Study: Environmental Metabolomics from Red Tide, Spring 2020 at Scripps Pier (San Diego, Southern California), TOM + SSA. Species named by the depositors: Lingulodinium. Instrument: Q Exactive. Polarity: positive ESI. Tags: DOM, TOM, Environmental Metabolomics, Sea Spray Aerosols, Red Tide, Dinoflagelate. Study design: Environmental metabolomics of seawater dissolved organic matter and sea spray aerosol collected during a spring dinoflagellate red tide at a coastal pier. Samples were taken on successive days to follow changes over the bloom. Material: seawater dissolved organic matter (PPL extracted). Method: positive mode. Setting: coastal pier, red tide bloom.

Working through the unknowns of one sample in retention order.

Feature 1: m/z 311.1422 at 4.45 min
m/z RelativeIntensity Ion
104.0532 18 C4H10NS+
120.0810 100
147.0474 18 C6H11O2S+ (loss of C9H12N2O)
164.0739 59 C6H14NO2S+ (loss of C9H9NO)
203.1178 9 C12H15N2O+ (loss of C3H8O2S)
251.1210 4
311.1422 5 precursor
-> [M+H]+ of C15H22N2O3S; probably COC(=O)C(CCSC)NC(=O)C(N)Cc1ccccc1 or a near isomer. (p = 0.74).
Chance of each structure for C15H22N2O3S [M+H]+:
COC(=O)C(CCSC)NC(=O)C(N)Cc1ccccc1, p=0.74
none of these, p=0.26

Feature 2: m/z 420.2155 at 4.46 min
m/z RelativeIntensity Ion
84.0449 20 C4H6NO+
86.0969 36 C5H12N+
104.0532 13 C4H10NS+
116.0708 32 C5H10NO2+
120.0809 17
124.1122 11 C8H14N+
130.0863 43 C6H12NO2+
144.0655 40 C6H10NO3+
158.0811 10 C7H12NO3+
169.1334 70 C9H17N2O+
176.0916 100 C7H14NO4+
186.0912 10 C12H12NO+
217.1366 34 C10H21N2OS+
307.1318 10
-> C18H34N3O6S+; most likely C18H33N3O6S as [M+H]+. No structure assigned. A better scan would help confirm this. (p = 0.77)

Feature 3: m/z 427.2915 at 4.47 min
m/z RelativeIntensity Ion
84.0814 10 C5H10N+
86.0970 37 C5H12N+
102.0554 6 C4H8NO2+
120.0810 6
129.1024 7 C6H13N2O+
130.0863 100 C6H12NO2+
171.1492 22 C9H19N2O+
183.1492 13 C10H19N2O+
199.1441 27 C10H19N2O2+
199.1804 13 C11H23N2O+
201.1233 23 C9H17N2O3+
211.1440 10 C11H19N2O2+
227.1753 9 C12H23N2O2+
229.1545 11 C11H21N2O3+ (loss of C10H18N2O2)
-> Ion formula probably C21H39N4O5+. (p = 0.59)

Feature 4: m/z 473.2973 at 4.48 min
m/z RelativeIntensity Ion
84.0450 12 C4H6NO+
86.0970 100 C5H12N+
102.0554 8 C4H8NO2+
116.0709 22 C5H10NO2+
120.0810 8
130.0863 9 C6H12NO2+
144.0655 15 C6H10NO3+
176.0917 53 C7H14NO4+
199.1804 41 C11H23N2O+
215.1027 15 C9H15N2O4+
227.1402 8 C11H19N2O3+
227.1752 26 C12H23N2O2+
229.1183 27 C10H17N2O4+
247.1287 44 C10H19N2O5+
-> C22H41N4O7+; most likely C22H40N4O7 as [M+H]+. No structure assigned. (p = 0.88)

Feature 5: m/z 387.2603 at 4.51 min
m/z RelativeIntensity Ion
84.0450 8 C4H6NO+
84.0814 8 C5H10N+
86.0970 100 C5H12N+
116.0709 8 C5H10NO2+
120.0810 8
129.1024 9 C6H13N2O+
143.1180 21 C7H15N2O+
146.1176 51 C7H16NO2+
157.1336 13 C8H17N2O+
171.1128 35 C8H15N2O2+
185.1285 9 C9H17N2O2+
203.1391 16 C9H19N2O3+ (loss of C9H16N2O2)
217.1547 18 C10H21N2O3+ (loss of C8H14N2O2)
242.1498 15 C11H20N3O3+ (loss of C7H15NO2)
-> C18H35N4O5+; most likely C18H34N4O5 as [M+H]+. No structure assigned. (p = 0.81)

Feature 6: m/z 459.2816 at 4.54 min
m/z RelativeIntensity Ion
84.0450 10 C4H6NO+
86.0970 100 C5H12N+
116.0709 18 C5H10NO2+
144.0656 12 C6H10NO3+
176.0918 19 C7H14NO4+
185.1648 10 C10H21N2O+
197.1285 8 C10H17N2O2+
199.1805 18 C11H23N2O+
203.1389 7 C9H19N2O3+
213.1597 8 C11H21N2O2+
227.1753 11 C12H23N2O2+
229.1546 23 C11H21N2O3+
233.1132 16 C9H17N2O5+
257.1494 12 C12H21N2O4+
-> Ion formula probably C21H39N4O7+. (p = 0.54)

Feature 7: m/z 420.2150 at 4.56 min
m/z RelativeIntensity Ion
84.0450 14 C4H6NO+
86.0970 21 C5H12N+
104.0532 15 C4H10NS+
116.0709 22 C5H10NO2+
120.0810 32
130.0863 5 C6H12NO2+
144.0656 32 C6H10NO3+
158.0812 8 C7H12NO3+
159.0652 5 C7H11O4+
172.1155 22 C9H18NS+
176.0917 100 C7H14NO4+
217.1358 54
245.1295 16
273.1444 72 C12H21N2O5+ (loss of C6H13NOS)
-> C18H34N3O6S+; most likely C18H33N3O6S as [M+H]+. No structure assigned. (p = 0.82)

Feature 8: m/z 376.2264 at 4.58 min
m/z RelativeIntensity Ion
86.0969 100 C5H12N+
104.0532 20 C4H10NS+
116.0708 3
120.0809 3
130.0863 4
147.0474 19 C6H11O2S+
164.0739 66 C6H14NO2S+
185.1648 75 C10H21N2O+ (loss of C7H13NO3S)
213.1596 23 C11H21N2O2+ (loss of C6H13NO2S)
217.1363 4
263.1420 7 C11H23N2O3S+ (loss of C6H11NO)
-> C17H34N3O4S+; most likely C17H33N3O4S as [M+H]+. No structure assigned. (p = 0.84)
